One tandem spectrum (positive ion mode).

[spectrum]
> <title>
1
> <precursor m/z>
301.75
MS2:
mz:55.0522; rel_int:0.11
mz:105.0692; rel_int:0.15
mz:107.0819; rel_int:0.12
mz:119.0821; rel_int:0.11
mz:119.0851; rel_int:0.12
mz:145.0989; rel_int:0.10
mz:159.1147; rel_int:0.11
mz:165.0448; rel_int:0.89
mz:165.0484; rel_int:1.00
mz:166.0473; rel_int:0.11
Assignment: Not annotated. RT = 23.1 min

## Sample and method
Organism listed for the study: Water
Method: in-house method, reversed-phase LC-HRMS
Material: drinking water passive sampler extract
Repository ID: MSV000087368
